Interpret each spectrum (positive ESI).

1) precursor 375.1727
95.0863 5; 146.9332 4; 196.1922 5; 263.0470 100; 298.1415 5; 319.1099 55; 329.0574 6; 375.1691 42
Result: Tentative composition C21H28O4P+. Observed at 5.8 min.
Possible structures for C21H27O4P [M+H]+ (probability): CCCCOP(=O)(OCCCC)Oc1cccc2c1Cc1ccccc1-2 (in silico), p=0.11 | CC(C)(C)c1ccc2c(c1)Cc1cc(C(C)(C)C)ccc1OP(=O)(O)O2, p=0.05 | not listed, p=0.84

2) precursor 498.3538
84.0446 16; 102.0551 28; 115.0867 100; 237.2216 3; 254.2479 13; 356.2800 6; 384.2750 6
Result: Ion C26H48N3O6+, likely [M+H]+ of C26H47N3O6; structure open. Observed at 5.1 min.

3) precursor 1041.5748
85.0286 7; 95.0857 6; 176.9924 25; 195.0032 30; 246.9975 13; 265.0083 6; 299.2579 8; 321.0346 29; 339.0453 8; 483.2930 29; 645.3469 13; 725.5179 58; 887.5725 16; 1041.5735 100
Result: Fragments with one fitting formula: 95.0857 C7H11+, 85.0286 C4H5O2+. Observed at 5.5 min.

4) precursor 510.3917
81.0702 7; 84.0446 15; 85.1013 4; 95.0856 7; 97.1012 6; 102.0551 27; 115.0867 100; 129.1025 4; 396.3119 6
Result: Candidate ion formulas, none certain: C28H52N3O5+ (score 0.10, explains 93%). Fragments with one fitting formula: 115.0867 C5H11N2O+, 102.0551 C4H8NO2+, 97.1012 C7H13+, 95.0856 C7H11+, 84.0446 C4H6NO+, 81.0702 C6H9+. Observed at 5.5 min.

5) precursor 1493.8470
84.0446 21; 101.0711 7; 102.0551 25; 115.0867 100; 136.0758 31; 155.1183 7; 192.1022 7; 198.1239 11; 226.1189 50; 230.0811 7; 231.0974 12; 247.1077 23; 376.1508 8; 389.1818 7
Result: Tentative composition C74H117N12O20+. This ion alone may not settle the call. Observed at 5.0 min.

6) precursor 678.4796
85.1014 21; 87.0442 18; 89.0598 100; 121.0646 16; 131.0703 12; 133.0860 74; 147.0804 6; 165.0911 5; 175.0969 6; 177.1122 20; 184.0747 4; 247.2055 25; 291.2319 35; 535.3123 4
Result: Tentatively CCCCCCCCCc1ccc(OCCOCCOCCOCCOCCOCCOCCOCCOCCOCCO)cc1 or a related isomer (C35H64O11, [M+NH4]+). Observed at 5.4 min.
Possible structures for C35H64O11 [M+NH4]+ (probability): CCCCCCCCCc1ccc(OCCOCCOCCOCCOCCOCCOCCOCCOCCOCCO)cc1, p=0.18 | CCCCCCC(C)(C)c1ccc(OCCOCCOCCOCCOCCOCCOCCOCCOCCOCCO)cc1, p=0.14 | CC(C)CC(C)CC(C)c1ccc(OCCOCCOCCOCCOCCOCCOCCOCCOCCOCCO)cc1, p=0.06 | not listed, p=0.62

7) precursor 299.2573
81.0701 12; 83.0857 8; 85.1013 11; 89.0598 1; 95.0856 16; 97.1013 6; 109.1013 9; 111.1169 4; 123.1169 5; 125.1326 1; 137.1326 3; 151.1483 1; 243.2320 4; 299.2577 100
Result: Tentatively the lipid MG 15:0 (C18H36O4, [M+H-H2O]+). Observed at 5.0 min.

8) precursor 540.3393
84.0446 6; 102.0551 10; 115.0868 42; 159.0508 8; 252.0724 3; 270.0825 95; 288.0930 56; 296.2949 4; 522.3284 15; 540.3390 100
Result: Mass differences fit H2O to 522.3284. Fragments with one fitting formula: 115.0868 C5H11N2O+, 102.0551 C4H8NO2+, 84.0446 C4H6NO+. Observed at 5.4 min.

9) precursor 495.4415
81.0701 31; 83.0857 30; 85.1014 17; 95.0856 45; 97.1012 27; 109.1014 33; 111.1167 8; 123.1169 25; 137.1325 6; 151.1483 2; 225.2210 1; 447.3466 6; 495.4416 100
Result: Tentative composition C31H59O4+. Observed at 5.6 min.

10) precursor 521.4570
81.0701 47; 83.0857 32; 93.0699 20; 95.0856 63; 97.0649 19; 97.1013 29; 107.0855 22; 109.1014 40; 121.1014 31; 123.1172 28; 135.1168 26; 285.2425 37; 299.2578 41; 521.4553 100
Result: Tentative composition C33H61O4+. Observed at 5.5 min.

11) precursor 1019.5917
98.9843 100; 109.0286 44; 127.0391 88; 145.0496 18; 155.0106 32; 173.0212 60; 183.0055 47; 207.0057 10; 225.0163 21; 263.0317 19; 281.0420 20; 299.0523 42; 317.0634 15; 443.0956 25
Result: Fragments with one fitting formula: 127.0391 C6H7O3+, 109.0286 C6H5O2+. Observed at 5.5 min.

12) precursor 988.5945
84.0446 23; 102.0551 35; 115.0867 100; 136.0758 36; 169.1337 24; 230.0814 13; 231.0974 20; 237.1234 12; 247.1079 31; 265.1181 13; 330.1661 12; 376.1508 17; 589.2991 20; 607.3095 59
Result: Fragments with one fitting formula: 115.0867 C5H11N2O+, 102.0551 C4H8NO2+, 84.0446 C4H6NO+. Observed at 5.0 min.

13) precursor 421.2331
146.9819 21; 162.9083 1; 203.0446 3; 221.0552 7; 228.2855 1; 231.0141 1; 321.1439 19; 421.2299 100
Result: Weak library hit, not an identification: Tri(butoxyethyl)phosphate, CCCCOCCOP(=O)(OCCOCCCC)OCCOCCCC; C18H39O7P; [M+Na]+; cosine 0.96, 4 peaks. Candidate ion formulas, none certain: C18H39NaO7P+ (score 0.54, explains 81%). Top candidate: [M+Na]+ of C18H39O7P. Observed at 5.3 min.

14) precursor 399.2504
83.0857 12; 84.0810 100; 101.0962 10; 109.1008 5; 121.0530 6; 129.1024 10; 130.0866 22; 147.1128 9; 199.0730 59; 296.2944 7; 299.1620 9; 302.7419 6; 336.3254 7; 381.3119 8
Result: Candidate ion formulas, none certain: C21H31N6O2+ (score 0.14, explains 80%). Fragments with one fitting formula: 147.1128 C6H15N2O2+, 130.0866 C6H12NO2+, 109.1008 C8H13+, 101.0962 C6H13O+, 84.0810 C5H10N+, 83.0857 C6H11+. Observed at 5.3 min.

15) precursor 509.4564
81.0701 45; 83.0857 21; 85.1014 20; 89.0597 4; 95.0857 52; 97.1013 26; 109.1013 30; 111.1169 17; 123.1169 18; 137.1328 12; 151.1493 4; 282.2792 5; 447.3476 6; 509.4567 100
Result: Tentative composition C32H61O4+. Observed at 5.5 min.

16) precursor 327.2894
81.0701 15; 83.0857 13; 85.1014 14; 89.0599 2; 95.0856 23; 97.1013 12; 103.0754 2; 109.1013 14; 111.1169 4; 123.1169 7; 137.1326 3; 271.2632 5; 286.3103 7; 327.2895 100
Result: Probably MG 17:0, C20H40O4, as [M+H-H2O]+. Observed at 5.2 min.

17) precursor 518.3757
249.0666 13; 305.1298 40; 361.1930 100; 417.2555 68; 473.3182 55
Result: Candidate ion formulas, none certain: C31H53NO3P+ (score 0.22, explains 93%). Mass differences fit C2H7N to 473.3182. Observed at 5.9 min.

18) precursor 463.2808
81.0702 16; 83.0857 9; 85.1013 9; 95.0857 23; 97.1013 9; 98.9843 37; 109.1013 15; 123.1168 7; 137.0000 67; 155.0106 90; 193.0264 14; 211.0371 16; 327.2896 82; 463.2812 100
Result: Candidate ion formulas, none certain: C23H44O7P+ (score 0.29, explains 94%). Fragments with one fitting formula: 123.1168 C9H15+, 109.1013 C8H13+, 97.1013 C7H13+, 95.0857 C7H11+, 85.1013 C6H13+, 83.0857 C6H11+, 81.0702 C6H9+. Observed at 5.3 min.

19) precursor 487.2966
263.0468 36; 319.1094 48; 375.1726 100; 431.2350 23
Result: [M+H]+ of C29H43O4P; best candidate, uncertain: CC(C)(C)c1cc2c(c(C(C)(C)C)c1)OP(=O)(O)Oc1c(cc(C(C)(C)C)cc1C(C)(C)C)C2. Observed at 5.7 min.
Possible structures for C29H43O4P [M+H]+ (probability): CC(C)(C)c1cc2c(c(C(C)(C)C)c1)OP(=O)(O)Oc1c(cc(C(C)(C)C)cc1C(C)(C)C)C2, p=0.54 | CC(C)(C)c1ccc2c(C(C)(C)C)c1Cc1c(C(C)(C)C)ccc(c1C(C)(C)C)OP(=O)(O)O2, p=0.04 | COP1(=O)Oc2c(cc(C(C)(C)C)cc2C(C)(C)C)-c2cc(C(C)(C)C)cc(C(C)(C)C)c2O1, p=0.04 | CC(C)(C)c1cc2c(c(C(C)(C)C)c1)Cc1c(cc(C(C)(C)C)cc1C(C)(C)C)OP(=O)(O)O2, p=0.04 | not listed, p=0.34

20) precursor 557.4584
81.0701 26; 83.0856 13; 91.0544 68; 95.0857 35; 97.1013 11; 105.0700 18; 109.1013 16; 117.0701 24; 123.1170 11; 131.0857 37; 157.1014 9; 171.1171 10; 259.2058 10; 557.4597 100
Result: Candidate ion formulas, none certain: C36H61O4+ (score 0.59, explains 97%); C33H65O4S+ (score 0.37, explains 100%). Fragments with one fitting formula: 131.0857 C10H11+, 117.0701 C9H9+, 109.1013 C8H13+, 105.0700 C8H9+, 95.0857 C7H11+, 91.0544 C7H7+, 83.0856 C6H11+, 81.0701 C6H9+. Observed at 5.5 min.

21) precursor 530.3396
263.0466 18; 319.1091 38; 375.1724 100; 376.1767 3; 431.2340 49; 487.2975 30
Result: Candidate ion formulas, none certain: C31H49NO4P+ (score 0.86, explains 85%). Top candidate: [M+H]+ of C31H48NO4P. Observed at 5.7 min.

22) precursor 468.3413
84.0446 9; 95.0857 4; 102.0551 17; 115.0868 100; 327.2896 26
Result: Candidate ion formulas, none certain: C25H46N3O5+ (score 0.08, explains 97%). Fragments with one fitting formula: 115.0868 C5H11N2O+, 102.0551 C4H8NO2+, 84.0446 C4H6NO+. Observed at 5.1 min.

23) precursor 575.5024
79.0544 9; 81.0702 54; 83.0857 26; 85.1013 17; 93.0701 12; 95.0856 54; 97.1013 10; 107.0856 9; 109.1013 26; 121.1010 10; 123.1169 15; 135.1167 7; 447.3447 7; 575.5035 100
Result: Candidate ion formulas, none certain: C37H67O4+ (score 0.86, explains 100%). Fragments with one fitting formula: 123.1169 C9H15+, 109.1013 C8H13+, 97.1013 C7H13+, 95.0856 C7H11+, 93.0701 C7H9+, 85.1013 C6H13+, 83.0857 C6H11+, 81.0702 C6H9+. Observed at 5.4 min.

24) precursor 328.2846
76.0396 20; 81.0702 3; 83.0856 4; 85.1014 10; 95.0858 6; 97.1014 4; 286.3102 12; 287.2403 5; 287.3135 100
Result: The ion is C19H38NO3+. Much of the strong signal is not assigned to this ion. Observed at 5.6 min.

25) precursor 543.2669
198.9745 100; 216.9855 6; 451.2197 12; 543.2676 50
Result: Candidate ion formulas, none certain: C24H49O7P2S+ (score 0.84, explains 79%). Top candidate: [M+H]+ of C24H48O7P2S. Observed at 5.2 min.

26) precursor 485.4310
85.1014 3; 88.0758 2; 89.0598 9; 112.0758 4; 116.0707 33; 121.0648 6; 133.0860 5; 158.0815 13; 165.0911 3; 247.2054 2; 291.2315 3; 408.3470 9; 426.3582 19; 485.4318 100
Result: Mass differences fit C3H9N to 426.3582. Fragments with one fitting formula: 158.0815 C7H12NO3+, 116.0707 C5H10NO2+, 89.0598 C4H9O2+, 88.0758 C4H10NO+, 85.1014 C6H13+. Observed at 5.4 min.

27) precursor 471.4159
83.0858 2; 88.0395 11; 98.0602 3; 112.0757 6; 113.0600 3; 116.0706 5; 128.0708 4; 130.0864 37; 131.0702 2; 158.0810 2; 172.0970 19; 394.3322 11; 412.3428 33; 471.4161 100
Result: Candidate ion formulas, none certain: C27H55N2O4+ (score 0.58, explains 97%). Top candidate: [M+H]+ of C27H54N2O4. Mass differences fit C3H9N to 412.3428. Fragments with one fitting formula: 130.0864 C6H12NO2+, 128.0708 C6H10NO2+, 116.0706 C5H10NO2+, 113.0600 C6H9O2+, 98.0602 C5H8NO+, 88.0395 C3H6NO2+. Observed at 5.2 min.

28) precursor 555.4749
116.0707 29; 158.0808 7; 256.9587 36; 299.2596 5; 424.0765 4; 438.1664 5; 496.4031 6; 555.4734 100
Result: Mass differences fit C3H9N to 496.4031. Fragments with one fitting formula: 116.0707 C5H10NO2+. Observed at 5.2 min.

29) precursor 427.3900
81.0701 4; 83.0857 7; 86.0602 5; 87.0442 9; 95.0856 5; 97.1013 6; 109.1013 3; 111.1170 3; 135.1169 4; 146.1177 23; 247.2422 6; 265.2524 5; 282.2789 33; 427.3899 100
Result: Tentative composition C25H51N2O3+. Observed at 5.3 min.

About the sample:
Sample origin: Bacillus subtilis
MS platform: Q-Exactive
Run details: genotype: surfactin (srf) knockout
Dataset: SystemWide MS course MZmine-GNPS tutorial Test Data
Tags: Metabolomics, MZmine, GNPS, test data
